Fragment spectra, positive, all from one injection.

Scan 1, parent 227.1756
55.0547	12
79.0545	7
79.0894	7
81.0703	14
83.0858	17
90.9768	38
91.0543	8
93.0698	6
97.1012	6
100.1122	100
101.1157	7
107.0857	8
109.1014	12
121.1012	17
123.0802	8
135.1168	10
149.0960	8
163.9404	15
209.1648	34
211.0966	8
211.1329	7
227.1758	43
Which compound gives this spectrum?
Likely formula C12H22N2O2 ([M+H]+, ion C12H23N2O2+). Eluted at 542 s.
Annotated peaks: m/z 55.0547 C4H7+; m/z 79.0545 C6H7+; m/z 81.0703 C6H9+; m/z 83.0858 C6H11+; m/z 91.0543 C7H7+; m/z 93.0698 C7H9+; m/z 97.1012 C7H13+; m/z 100.1122 C6H14N+; m/z 107.0857 C8H11+; m/z 109.1014 C8H13+; m/z 121.1012 C9H13+; m/z 123.0802 C8H11O+; m/z 135.1168 C10H15+ loss of C2H8N2O2; m/z 149.0960 C10H13O+ loss of C2H10N2O; m/z 209.1648 C12H21N2O+ loss of H2O; m/z 227.1758 precursor
Candidates for C12H22N2O2 [M+H]+, with the chance of each: 1,8-diazacyclotetradecane-2,7-dione, O=C1CCCCC(=O)NCCCCCCN1 37%; 3-pentyl-6-propan-2-ylpiperazine-2,5-dione, CCCCCC1NC(=O)C(C(C)C)NC1=O 6%; 3-(3-methylbutyl)-6-propan-2-ylpiperazine-2,5-dione, CC(C)CCC1NC(=O)C(C(C)C)NC1=O 4%; none of these 53%

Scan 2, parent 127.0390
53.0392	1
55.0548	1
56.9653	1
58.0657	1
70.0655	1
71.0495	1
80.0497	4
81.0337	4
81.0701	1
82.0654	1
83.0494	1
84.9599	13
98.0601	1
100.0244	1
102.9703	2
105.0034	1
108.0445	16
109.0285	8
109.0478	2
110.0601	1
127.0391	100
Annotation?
Ion formula C6H7O3+; adduct and structure open. Eluted at 542 s.

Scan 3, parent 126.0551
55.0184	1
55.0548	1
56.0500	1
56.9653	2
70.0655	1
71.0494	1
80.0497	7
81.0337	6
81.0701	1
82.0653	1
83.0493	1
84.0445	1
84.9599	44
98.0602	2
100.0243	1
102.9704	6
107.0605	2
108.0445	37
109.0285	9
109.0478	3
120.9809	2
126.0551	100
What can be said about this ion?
Likely formula C6H7NO2 ([M+H]+, ion C6H8NO2+). Likely class: Phenols. Eluted at 544 s.
Annotated peaks: m/z 80.0497 C5H6N+ loss of CH2O2; m/z 81.0337 C5H5O+ loss of CH3NO; m/z 108.0445 C6H6NO+ loss of H2O; m/z 109.0285 C6H5O2+ loss of NH3; m/z 126.0551 precursor
Candidates for C6H7NO2 [M+H]+, with the chance of each: 4-aminobenzene-1,3-diol, Nc1ccc(O)cc1O 7%; 4-Aminocatechol, Nc1ccc(O)c(O)c1 7%; 3-aminobenzene-1,2-diol, Nc1cccc(O)c1O 7%; 2-aminobenzene-1,3-diol, Nc1c(O)cccc1O 5%; aminohydroquinone, Nc1cc(O)ccc1O 4%; none of these 70%

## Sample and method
Source: Homo sapiens
MS platform: Q Exactive
This injection: material: human milk
Accession: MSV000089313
